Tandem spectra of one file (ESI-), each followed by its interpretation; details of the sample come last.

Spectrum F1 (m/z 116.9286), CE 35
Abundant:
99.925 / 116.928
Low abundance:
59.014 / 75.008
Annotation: No confident formula. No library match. Observed at 10.2 min.

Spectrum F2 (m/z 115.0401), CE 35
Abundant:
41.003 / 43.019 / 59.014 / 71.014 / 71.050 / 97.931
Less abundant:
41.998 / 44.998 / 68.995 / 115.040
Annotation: The ion is C5H7O3-. (p = 0.98) The spectrum may be mixed. Observed at 10.2 min.
Fragment ions: m/z 115.040 C5H7O3- precursor; m/z 71.050 C4H7O- (loss of CO2); m/z 71.014 C3H3O2- (loss of C2H4O); m/z 59.014 C2H3O2- (loss of C3H4O); m/z 44.998 CHO2- (loss of C4H6O); m/z 43.019 C2H3O- (loss of C3H4O2); m/z 41.003 C2HO- (loss of C3H6O2)

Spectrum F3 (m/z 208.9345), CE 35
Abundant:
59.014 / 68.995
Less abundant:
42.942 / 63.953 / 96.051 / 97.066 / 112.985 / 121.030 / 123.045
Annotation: No confident formula. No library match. Observed at 10.3 min.

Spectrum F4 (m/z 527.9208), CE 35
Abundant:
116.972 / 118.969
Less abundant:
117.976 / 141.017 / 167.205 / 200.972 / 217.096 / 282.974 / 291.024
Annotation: Reads as inorganic or metal-containing ion. (p = 0.65). Observed at 10.5 min.

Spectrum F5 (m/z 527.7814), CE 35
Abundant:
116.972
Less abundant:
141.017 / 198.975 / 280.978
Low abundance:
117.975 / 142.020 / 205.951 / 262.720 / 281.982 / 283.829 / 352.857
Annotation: Reads as inorganic or metal-containing ion. (p = 0.65). Observed at 10.5 min.

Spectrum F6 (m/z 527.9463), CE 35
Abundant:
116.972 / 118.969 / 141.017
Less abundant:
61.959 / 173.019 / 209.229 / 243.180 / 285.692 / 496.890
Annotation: Reads as inorganic or metal-containing ion. (p = 0.65). Observed at 10.5 min.

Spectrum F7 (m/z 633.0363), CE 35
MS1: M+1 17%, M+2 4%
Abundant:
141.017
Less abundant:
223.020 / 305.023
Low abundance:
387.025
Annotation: Reads as salt cluster ion (C16H24O16Na7-). (p = 0.73). Observed at 10.6 min.

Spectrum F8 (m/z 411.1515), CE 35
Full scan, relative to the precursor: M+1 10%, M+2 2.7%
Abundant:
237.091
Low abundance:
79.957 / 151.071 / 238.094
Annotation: Ranked ion formulas (unconfirmed): C19H28N2O4PS- 0.12. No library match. Observed at 10.9 min.

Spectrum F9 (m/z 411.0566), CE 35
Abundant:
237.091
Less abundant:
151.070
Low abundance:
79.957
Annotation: Ranked ion formulas (unconfirmed): C17H15O12- 0.89. If right, neutral C17H16O12, [M-H]-. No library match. The spectrum may be mixed. Observed at 10.9 min.

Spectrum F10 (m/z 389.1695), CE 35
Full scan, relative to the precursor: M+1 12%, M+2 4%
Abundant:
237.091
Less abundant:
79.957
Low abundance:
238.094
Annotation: Ranked ion formulas (unconfirmed): C21H26FN2O2S- 0.08. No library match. Observed at 11.0 min.

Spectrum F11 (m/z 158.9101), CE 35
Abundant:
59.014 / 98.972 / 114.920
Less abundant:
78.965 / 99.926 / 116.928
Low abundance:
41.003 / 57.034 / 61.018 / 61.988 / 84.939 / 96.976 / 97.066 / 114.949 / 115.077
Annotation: Reads as inorganic or metal-containing ion. (p = 0.80). Observed at 11.3 min.

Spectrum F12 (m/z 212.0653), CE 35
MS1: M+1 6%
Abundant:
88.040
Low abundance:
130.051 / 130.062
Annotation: Fragments with one fitting formula: 130.051 C5H8NO3-, 88.040 C3H6NO2-. No confident formula. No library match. Observed at 11.3 min.

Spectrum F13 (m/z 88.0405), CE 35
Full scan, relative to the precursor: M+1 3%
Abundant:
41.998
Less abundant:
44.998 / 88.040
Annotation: The ion is C3H6NO2-. (p = 1.00). Observed at 11.3 min.
Fragment ions: m/z 88.040 C3H6NO2- precursor; m/z 44.998 CHO2- (loss of C2H5N); m/z 41.998 CNO- (loss of C2H6O)

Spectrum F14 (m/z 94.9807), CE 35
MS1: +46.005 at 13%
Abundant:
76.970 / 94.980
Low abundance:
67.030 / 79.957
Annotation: Reads as inorganic or metal-containing ion. (p = 0.80). Observed at 11.4 min.

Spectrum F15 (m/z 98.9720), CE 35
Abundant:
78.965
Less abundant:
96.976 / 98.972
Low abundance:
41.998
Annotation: Reads as inorganic or metal-containing ion. (p = 0.80). Observed at 11.8 min.

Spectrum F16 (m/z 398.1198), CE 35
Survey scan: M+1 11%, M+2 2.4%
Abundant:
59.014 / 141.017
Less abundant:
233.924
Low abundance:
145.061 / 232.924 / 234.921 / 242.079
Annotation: Fragments with one fitting formula: 145.061 C5H9N2O3-, 59.014 C2H3O2-. No confident formula. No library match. Observed at 11.9 min.

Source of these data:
Organism or sample type: Homo sapiens
Instrument: Thermo Orbitrap Fusion Lumos Tribrid
Preparation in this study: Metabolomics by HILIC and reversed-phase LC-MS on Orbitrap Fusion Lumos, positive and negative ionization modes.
This injection: treatment: rapamycin (mTOR inhibitor); health: leukemia, short-term responder to CD19 CAR T therapy; material: CAR-T cells; method: HILIC negative mode
Title: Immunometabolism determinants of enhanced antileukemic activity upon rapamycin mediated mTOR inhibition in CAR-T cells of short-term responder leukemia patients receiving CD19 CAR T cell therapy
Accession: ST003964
